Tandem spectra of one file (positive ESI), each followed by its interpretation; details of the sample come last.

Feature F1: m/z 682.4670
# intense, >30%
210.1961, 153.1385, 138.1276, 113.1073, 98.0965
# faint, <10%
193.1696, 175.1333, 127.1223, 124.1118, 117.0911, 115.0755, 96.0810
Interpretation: Low-mass fragments fit 153.1385 C9H17N2+, 138.1276 C9H16N+, 113.1073 C6H13N2+, 98.0965 C6H12N+. Eluted at 30.2 min.

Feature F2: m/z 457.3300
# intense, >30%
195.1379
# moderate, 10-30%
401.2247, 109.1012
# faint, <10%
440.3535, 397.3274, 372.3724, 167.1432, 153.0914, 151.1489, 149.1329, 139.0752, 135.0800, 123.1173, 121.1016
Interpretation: Tentative composition C29H45O4+. A better scan would help confirm this. Confidence 0.69. Eluted at 30.4 min.
Peak assignments: 109.1012 C8H13+ | 149.1329 C11H17+ | 151.1489 C11H19+ | 153.0914 C9H13O2+ | 167.1432 C11H19O+ | 195.1379 C12H19O2+

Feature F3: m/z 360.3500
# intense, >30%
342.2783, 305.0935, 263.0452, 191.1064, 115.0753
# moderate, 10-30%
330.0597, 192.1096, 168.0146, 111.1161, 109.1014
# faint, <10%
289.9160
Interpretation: Low-mass fragments fit 111.1161 C8H15+, 109.1014 C8H13+. Eluted at 30.5 min.

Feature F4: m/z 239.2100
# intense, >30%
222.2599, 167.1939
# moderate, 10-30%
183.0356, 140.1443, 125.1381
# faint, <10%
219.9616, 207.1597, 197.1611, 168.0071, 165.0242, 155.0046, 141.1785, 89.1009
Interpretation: The ion is C14H27N2O+. A better scan would help confirm this. Much of the strong signal is not assigned to this ion. Eluted at 30.5 min.

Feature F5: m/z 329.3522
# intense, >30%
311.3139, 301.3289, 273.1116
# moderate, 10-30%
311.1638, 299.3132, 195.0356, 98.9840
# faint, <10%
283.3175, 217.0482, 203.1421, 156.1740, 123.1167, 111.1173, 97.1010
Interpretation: Low-mass fragments fit 156.1740 C10H22N+, 123.1167 C9H15+, 111.1173 C8H15+, 97.1010 C7H13+. Eluted at 30.7 min.

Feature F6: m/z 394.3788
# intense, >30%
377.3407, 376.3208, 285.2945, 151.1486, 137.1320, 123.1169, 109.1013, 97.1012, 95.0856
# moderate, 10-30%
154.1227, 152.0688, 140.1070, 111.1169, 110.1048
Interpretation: Low-mass fragments fit 151.1486 C11H19+, 137.1320 C10H17+, 123.1169 C9H15+, 111.1169 C8H15+, 109.1013 C8H13+, 97.1012 C7H13+, 95.0856 C7H11+. Ranked ion formulas (unconfirmed): C24H48N3O+, score 0.12. Eluted at 30.7 min.

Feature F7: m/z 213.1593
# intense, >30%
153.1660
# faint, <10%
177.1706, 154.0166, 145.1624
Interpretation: Tentative composition C11H21N2O2+. Much of the strong signal is not assigned to this ion. Eluted at 30.7 min.

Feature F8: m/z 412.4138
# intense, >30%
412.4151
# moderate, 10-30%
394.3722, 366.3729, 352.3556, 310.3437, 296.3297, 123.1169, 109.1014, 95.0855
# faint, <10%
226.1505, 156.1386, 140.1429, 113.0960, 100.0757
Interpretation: Tentative composition C26H54NO2+. Confidence 0.51. Eluted at 30.8 min.
Structure candidates for C26H53NO2 [M+H]+, most likely first: 2-(icosylamino)-4-methylpentanoic acid, CCCCCCCCCCCCCCCCCCCCNC(CC(C)C)C(=O)O (0.24) | CCCCCCCCCCCCCCCCCCCCNC(C(=O)O)C(C)CC (0.09) | not listed (0.67)
Peak assignments: 95.0855 C7H11+ | 100.0757 C5H10NO+ | 109.1014 C8H13+ | 113.0960 C7H13O+ | 123.1169 C9H15+ | 140.1429 C9H18N+ | 156.1386 C9H18NO+ | 296.3297 C20H42N+ | 352.3556 C23H46NO+ (C3H8O lost) | 366.3729 C24H48NO+ (C2H6O lost) | 412.4151 C26H54NO2+ (precursor)

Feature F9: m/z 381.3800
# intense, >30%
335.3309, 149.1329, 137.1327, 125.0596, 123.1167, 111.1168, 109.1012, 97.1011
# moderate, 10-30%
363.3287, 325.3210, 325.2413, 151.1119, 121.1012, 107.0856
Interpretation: Low-mass fragments fit 149.1329 C11H17+, 137.1327 C10H17+, 123.1167 C9H15+, 121.1012 C9H13+, 111.1168 C8H15+, 109.1012 C8H13+, 107.0856 C8H11+, 97.1011 C7H13+. Eluted at 30.8 min.

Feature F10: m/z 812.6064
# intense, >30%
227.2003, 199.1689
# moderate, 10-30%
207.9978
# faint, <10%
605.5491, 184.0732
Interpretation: [M+NH4]+ of C42H82O13; probably CCCCCCCCCCCC(=O)OCCOCCOCCOCCOCCOCCOCCOCCOCCOCCOC(=O)CCCCCCCCC or a near isomer. Confidence 0.76. Eluted at 30.9 min.
Peak assignments: 199.1689 C12H23O2+ | 227.2003 C14H27O2+

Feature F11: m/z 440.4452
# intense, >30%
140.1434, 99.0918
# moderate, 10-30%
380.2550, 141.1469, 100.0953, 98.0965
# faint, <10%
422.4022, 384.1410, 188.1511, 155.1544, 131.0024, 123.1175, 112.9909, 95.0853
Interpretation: Tentative composition C28H58NO2+. A better scan would help confirm this. Eluted at 30.9 min.

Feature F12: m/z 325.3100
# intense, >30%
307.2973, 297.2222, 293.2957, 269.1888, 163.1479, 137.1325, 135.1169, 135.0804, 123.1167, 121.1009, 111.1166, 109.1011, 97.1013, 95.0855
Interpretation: Ion C21H41O2+, likely [M+H]+ of C21H40O2; structure open. Confidence 0.88. Eluted at 31.0 min.
Peak assignments: 95.0855 C7H11+ | 97.1013 C7H13+ | 109.1011 C8H13+ | 111.1166 C8H15+ | 121.1009 C9H13+ | 123.1167 C9H15+ | 135.1169 C10H15+ | 137.1325 C10H17+ | 163.1479 C12H19+

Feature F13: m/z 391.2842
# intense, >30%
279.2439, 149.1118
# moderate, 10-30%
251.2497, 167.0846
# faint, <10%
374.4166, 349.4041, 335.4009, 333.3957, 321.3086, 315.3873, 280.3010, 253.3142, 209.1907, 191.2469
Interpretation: Tentative composition C24H39O4+. A better scan would help confirm this. Much of the strong signal is not assigned to this ion. Eluted at 31.1 min.

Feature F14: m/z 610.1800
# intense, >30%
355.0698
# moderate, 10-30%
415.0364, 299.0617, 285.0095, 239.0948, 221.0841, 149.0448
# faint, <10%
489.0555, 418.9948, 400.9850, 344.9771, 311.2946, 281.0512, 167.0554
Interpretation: Reads as siloxane background ion. Confidence 0.95. Eluted at 31.2 min.

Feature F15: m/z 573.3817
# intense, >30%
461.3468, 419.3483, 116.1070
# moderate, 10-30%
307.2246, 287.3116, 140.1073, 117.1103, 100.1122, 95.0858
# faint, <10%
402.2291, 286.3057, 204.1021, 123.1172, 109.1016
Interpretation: Low-mass fragments fit 140.1073 C8H14NO+, 123.1172 C9H15+, 109.1016 C8H13+, 100.1122 C6H14N+, 95.0858 C7H11+. Eluted at 31.3 min.

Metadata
Source: Homo sapiens
MS platform: LTQ Orbitrap Velos
Treatment: mock infection
Material: primary human airway epithelial cells
Method: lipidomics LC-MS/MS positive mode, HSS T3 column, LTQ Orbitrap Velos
Time: 0 h
Dataset: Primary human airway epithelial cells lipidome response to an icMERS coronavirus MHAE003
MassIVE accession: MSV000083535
